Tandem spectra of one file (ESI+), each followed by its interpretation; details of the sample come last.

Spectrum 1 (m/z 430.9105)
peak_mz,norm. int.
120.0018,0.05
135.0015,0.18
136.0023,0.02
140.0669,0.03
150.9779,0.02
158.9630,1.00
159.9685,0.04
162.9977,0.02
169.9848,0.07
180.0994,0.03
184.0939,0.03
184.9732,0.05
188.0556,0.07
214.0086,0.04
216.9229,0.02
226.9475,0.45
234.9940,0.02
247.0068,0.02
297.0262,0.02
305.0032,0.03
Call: Reads as salt cluster ion (C6O6F9Na4+). A better scan would help confirm this. Confidence 0.87. tR 0.3 min.

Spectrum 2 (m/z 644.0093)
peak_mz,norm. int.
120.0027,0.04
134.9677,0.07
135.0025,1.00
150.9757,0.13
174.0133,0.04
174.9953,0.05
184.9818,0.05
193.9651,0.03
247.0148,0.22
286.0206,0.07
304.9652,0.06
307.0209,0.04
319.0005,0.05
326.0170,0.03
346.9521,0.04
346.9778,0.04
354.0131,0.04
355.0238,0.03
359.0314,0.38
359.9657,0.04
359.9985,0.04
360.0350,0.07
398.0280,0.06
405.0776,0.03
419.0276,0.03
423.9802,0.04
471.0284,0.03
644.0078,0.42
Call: Reads as inorganic or metal-containing ion. A better scan would help confirm this. Confidence 0.76. tR 0.4 min.

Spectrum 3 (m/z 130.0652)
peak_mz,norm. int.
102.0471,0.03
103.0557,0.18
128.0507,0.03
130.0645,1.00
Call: Ion formula probably C9H8N+. A better scan would help confirm this. tR 0.7 min.

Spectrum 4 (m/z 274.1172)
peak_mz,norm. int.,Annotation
157.0713,0.03,
159.0895,0.06,
161.1094,0.04,
164.0685,0.02,
187.0843,0.03,
188.0817,0.04,C10H10N3O+
189.0909,0.02,C12H13O2+
199.0736,0.04,
213.0937,0.02,
214.1001,0.13,
215.1041,0.56,C12H13N3O+•
216.0832,0.03,
216.1149,0.05,
228.1137,0.16,C13H14N3O+
229.0888,0.02,
229.1183,0.07,
230.0846,0.03,
230.1304,0.04,
247.0988,0.04,
259.0939,0.04,
274.1181,1.00,precursor
Call: C14H16N3O3+; most likely C14H15N3O3 as [M+H]+. No structure assigned. A better scan would help confirm this. Confidence 0.71. tR 0.7 min.

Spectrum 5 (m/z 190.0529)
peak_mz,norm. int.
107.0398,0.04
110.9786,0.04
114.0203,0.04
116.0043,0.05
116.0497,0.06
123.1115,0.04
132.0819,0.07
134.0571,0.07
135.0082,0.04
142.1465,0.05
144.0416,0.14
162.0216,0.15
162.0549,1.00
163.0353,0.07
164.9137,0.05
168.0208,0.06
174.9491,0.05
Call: Ion formula probably C7H12NO3S+. The call may need more than this one scan. tR 1.1 min.

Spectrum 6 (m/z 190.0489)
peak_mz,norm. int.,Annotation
105.0366,0.04,
113.9879,0.02,
116.0508,0.12,
117.0563,0.03,
122.0610,0.03,
134.0608,0.05,C8H8NO+
144.0433,0.07,C9H6NO+
145.0452,0.04,
162.0555,1.00,C9H8NO2+
163.0593,0.13,
164.0662,0.02,
181.0539,0.02,
190.0471,0.03,
Call: C10H8NO3+; most likely C10H7NO3 as [M+H]+. No structure assigned. A better scan would help confirm this. Confidence 0.91. tR 1.5 min.
Possible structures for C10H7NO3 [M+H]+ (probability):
- Kynurenic acid, O=C(O)c1cc(=O)c2ccccc2[nH]1 25%
- 8-hydroxy-2-quinolinecarboxylic acid, O=C(O)c1ccc2cccc(O)c2n1 7%
- not listed 68%

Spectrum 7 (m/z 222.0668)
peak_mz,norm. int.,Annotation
115.0531,0.07,C9H7+
119.0545,0.05,
125.0154,0.04,
134.0617,0.04,
138.0096,0.05,C7H5ClN+
140.0065,0.03,
140.9849,0.03,
141.0697,0.50,C11H9+
142.0773,1.00,C11H10+•
143.0822,0.10,
147.0462,0.09,
149.0190,0.07,
151.0113,0.04,
152.0652,0.14,
153.0671,0.05,
159.0807,0.04,
162.0241,0.10,
165.0059,0.04,
167.0310,0.03,
169.0697,0.26,
170.0724,0.32,
171.0775,0.06,
177.0457,0.36,C11H10Cl+
178.0490,0.09,
179.0457,0.09,
187.0272,0.04,
205.0379,0.13,
207.0352,0.04,
Call: Composition C12H13ClNO+; not identified further. A better scan would help confirm this. Confidence 0.96. tR 2.2 min.

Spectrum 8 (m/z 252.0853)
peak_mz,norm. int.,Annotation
104.0456,0.03,
117.0014,0.03,
117.0334,0.36,C8H5O+
118.0355,0.08,
120.0404,0.05,
134.0355,0.05,
135.0435,0.04,C8H7O2+
136.0764,0.03,
137.0646,0.02,
140.0485,0.03,
140.9911,0.02,
145.0285,1.00,C9H5O2+
146.0354,0.12,C9H6O2+•
146.0605,0.30,C9H8NO+
147.0393,0.03,
147.0589,0.02,
148.0740,0.03,
149.0601,0.30,C9H9O2+
150.0614,0.03,
162.0346,0.03,
174.0292,0.02,
174.0525,0.07,
177.0549,0.78,C10H9O3+
178.0532,0.06,
179.0635,0.03,
186.0540,0.02,
206.0827,0.03,
213.0413,0.02,
Call: [M+H]+ of C12H13NO5; best candidate, uncertain: N-feruloylglycine, COc1cc(C=CC(=O)NCC(=O)O)ccc1O. Confidence 0.59. tR 2.5 min.
Possible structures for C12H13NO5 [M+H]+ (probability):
- N-feruloylglycine, COc1cc(C=CC(=O)NCC(=O)O)ccc1O 59%
- not listed 41%

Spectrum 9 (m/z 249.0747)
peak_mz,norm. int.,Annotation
115.0575,0.08,
117.0312,0.29,
117.0709,0.13,
120.0440,0.16,
128.0613,0.06,
129.0617,0.06,
136.0759,0.07,
145.0280,1.00,C9H5O2+
145.0639,0.37,C10H9O+
146.0622,0.60,
147.0419,0.09,
147.0774,0.09,
148.0786,0.08,
149.0623,0.29,
157.0591,0.10,
173.0591,0.11,C11H9O2+
174.0575,0.36,
176.0471,0.07,
177.0548,0.85,C10H9O3+
178.0845,0.08,
185.0587,0.22,C12H9O2+
186.0593,0.06,
188.0722,0.11,
193.0147,0.06,
195.0258,0.09,
213.0516,0.07,
221.0099,0.07,
239.0298,0.10,
Call: C13H13O5+; most likely C13H12O5 as [M+H]+. No structure assigned. Confidence 0.77. tR 2.7 min.

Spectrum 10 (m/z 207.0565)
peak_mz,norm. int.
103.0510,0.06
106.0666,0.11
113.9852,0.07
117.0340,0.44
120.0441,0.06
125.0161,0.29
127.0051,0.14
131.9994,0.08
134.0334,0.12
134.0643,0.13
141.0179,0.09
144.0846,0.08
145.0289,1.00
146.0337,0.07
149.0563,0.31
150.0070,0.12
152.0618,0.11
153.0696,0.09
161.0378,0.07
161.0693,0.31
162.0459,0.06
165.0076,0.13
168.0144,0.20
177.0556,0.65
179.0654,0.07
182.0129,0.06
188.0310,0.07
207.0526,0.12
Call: Ion formula probably C12H12ClO+. This ion alone may not settle the call. Much of the strong signal is not assigned to this ion. tR 2.7 min.

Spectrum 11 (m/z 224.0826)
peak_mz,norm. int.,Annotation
115.0577,0.09,
119.0518,0.05,
125.0146,1.00,C7H6Cl+
126.0151,0.08,
127.0116,0.27,
128.0625,0.10,
129.0698,0.06,C10H9+
138.9917,0.10,
141.0132,0.07,
142.0771,0.12,C11H10+•
143.0743,0.08,
144.0936,0.09,
147.0449,0.05,
151.0311,0.15,C9H8Cl+
153.0274,0.05,
153.0686,0.09,
154.0786,0.14,
163.0302,0.10,C10H8Cl+
165.0103,0.11,C9H6ClO+
165.0450,0.08,
172.0891,0.05,
177.0484,0.04,
179.0558,0.17,
181.0598,0.09,
189.0436,0.07,
207.0575,0.14,C12H12ClO+
208.0607,0.04,
209.0577,0.06,
Call: Composition C12H15ClNO+; not identified further. A better scan would help confirm this. Confidence 0.98. tR 2.8 min.

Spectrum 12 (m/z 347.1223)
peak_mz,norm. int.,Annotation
138.0564,0.31,
145.0309,0.19,
164.0668,0.16,
166.0523,0.29,C11H6N2+•
177.0553,0.17,C10H9O3+
198.0914,0.22,C13H12NO+
208.0624,0.33,C13H8N2O+•
213.1031,0.24,C13H13N2O+
214.0845,0.22,C13H12NO2+
215.0804,0.19,C12H11N2O2+
226.0855,0.95,C14H12NO2+
227.0804,0.28,C13H11N2O2+
240.1027,0.37,C15H14NO2+
241.0952,1.00,C14H13N2O2+
242.0804,0.16,C14H12NO3+
242.1007,0.19,
254.0812,0.53,C15H12NO3+
255.1133,0.19,C15H15N2O2+
256.0946,0.24,C15H14NO3+
259.1044,0.18,
268.0956,0.49,C16H14NO3+
269.0947,0.49,
283.1095,0.21,
284.0915,0.23,C16H14NO4+
287.1041,0.41,
301.1152,0.46,
319.1261,0.17,C16H19N2O5+
347.1224,0.18,precursor
Call: C17H19N2O6+; most likely C17H18N2O6 as [M+H]+. No structure assigned. Confidence 0.77. tR 2.8 min.

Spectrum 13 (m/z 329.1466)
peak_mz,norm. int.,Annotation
179.0841,0.10,C14H11+
196.1033,0.13,
199.1259,0.22,
206.0788,0.15,
209.0881,0.11,
210.0905,1.00,C14H12NO+
211.1501,0.10,
224.0683,0.10,
224.1076,0.61,C15H14NO+
225.1103,0.11,
226.1209,0.11,C15H16NO+
227.1154,0.25,C11H17NO4+•
230.0607,0.11,
238.0854,0.42,C15H12NO2+
241.1314,0.14,C15H17N2O+
251.1181,0.11,C16H15N2O+
252.0974,0.27,
253.0950,0.11,C15H13N2O2+
255.0546,0.12,
255.0974,0.26,
259.0822,0.10,
269.1296,0.17,C16H17N2O2+
270.1195,0.19,
271.0946,0.11,C16H15O4+
280.0962,0.19,C17H14NO3+
284.1286,0.10,C17H18NO3+
285.1181,0.12,
327.0792,0.12,
Call: Ion formula probably C18H21N2O4+. A better scan would help confirm this. Confidence 0.84. tR 2.9 min.

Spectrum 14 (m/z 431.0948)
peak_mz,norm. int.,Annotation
169.0594,0.17,
227.0742,0.03,
254.9480,0.02,
255.0643,1.00,C15H11O4+
256.0671,0.17,
Call: Ion formula probably C21H19O10+. A better scan would help confirm this. Confidence 0.73. tR 2.9 min.

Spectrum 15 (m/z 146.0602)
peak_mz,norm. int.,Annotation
97.9941,0.04,
104.0637,0.06,
105.0646,0.08,
111.0431,0.04,
117.0613,0.05,
122.0209,0.13,
127.0408,0.06,
128.0495,1.00,C9H6N+
129.0484,0.26,
130.0473,0.04,
146.0583,0.69,precursor
Call: Ion formula probably C9H8NO+. A better scan would help confirm this. Confidence 0.90. tR 2.9 min.

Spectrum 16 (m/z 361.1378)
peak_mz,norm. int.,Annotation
97.0684,0.12,
137.0595,0.53,C8H9O2+
139.0747,0.68,C8H11O2+
140.0748,0.14,
157.0753,0.13,C10H9N2+
163.0752,0.25,C10H11O2+
175.0753,0.21,C11H11O2+
185.1073,0.13,C12H13N2+
199.1172,0.21,
200.0921,0.40,C9H14NO4+
205.0817,0.11,C7H13N2O5+
213.1054,0.13,
214.1033,0.12,
227.1174,0.21,C14H15N2O+
239.0929,0.17,C15H13NO2+•
241.0929,0.14,C11H15NO5+•
243.1125,0.12,C14H15N2O2+
255.0855,0.18,C12H15O6+
255.1139,0.52,C15H15N2O2+
256.0507,0.26,
256.1053,0.12,C11H16N2O5+•
273.1227,1.00,C15H17N2O3+
274.1105,0.16,
283.1095,0.45,
285.1191,0.20,
301.1146,0.35,
302.1267,0.11,C16H18N2O4+•
313.1093,0.14,
Call: Ion formula probably C18H21N2O6+. Confidence 0.54. tR 3.1 min.

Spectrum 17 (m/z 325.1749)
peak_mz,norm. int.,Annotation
107.0442,0.02,
126.0916,0.03,
128.9855,0.02,
133.0631,0.03,
135.0757,0.03,
136.0379,0.02,
136.0761,0.43,C8H10NO+
137.0611,0.23,
138.0649,0.02,
140.0679,0.03,
140.1060,0.02,
151.0667,0.03,
152.0492,0.03,
153.0708,0.05,
163.0649,0.02,
163.0786,0.05,
164.0701,1.00,C9H10NO2+
165.0486,0.04,
165.0746,0.11,
175.0774,0.02,
182.0828,0.11,
183.0819,0.03,
198.0517,0.09,
233.0220,0.03,
251.0409,0.03,
270.0283,0.03,
Call: Ion formula probably C16H25N2O5+. The call may need more than this one scan. Confidence 0.70. tR 3.1 min.

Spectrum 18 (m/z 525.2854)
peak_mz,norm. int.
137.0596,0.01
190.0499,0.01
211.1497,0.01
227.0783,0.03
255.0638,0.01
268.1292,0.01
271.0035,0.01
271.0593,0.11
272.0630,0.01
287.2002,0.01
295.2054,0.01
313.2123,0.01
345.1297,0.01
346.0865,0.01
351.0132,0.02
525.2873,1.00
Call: Ion formula probably C22H46NaO12+. This ion alone may not settle the call. tR 3.1 min.

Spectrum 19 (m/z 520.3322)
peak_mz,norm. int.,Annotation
103.0457,0.07,
105.0573,0.09,
123.0805,0.09,C8H11O+
133.0856,1.00,C6H13O3+
137.0589,0.26,C8H9O2+
147.9996,0.08,
151.0734,0.07,
152.1096,0.07,
177.1137,0.43,C11H15NO+•
189.0935,0.08,
193.0912,0.09,
195.1231,0.09,C8H19O5+
209.0996,0.08,
220.0618,0.10,
221.0634,0.09,
221.1334,0.16,C17H17+
253.1047,0.11,C13H17O5+
255.0621,0.32,
255.1006,0.13,C16H15O3+
259.1573,0.09,
329.1549,0.10,
333.1109,0.07,
342.1469,0.08,
345.1234,0.10,
459.2808,0.15,C20H43O11+
464.0755,0.13,
503.2924,0.18,
504.3001,0.10,C21H46NO12+
Call: Ion formula probably C22H50NO12+. Confidence 0.73. tR 3.1 min.

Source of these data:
Source given for the study: animalia
Instrument: maXis
Preparation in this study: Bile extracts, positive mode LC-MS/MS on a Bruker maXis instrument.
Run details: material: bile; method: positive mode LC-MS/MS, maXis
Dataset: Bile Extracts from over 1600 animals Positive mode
Tags: Bile Acids, Animals, Bile Salts
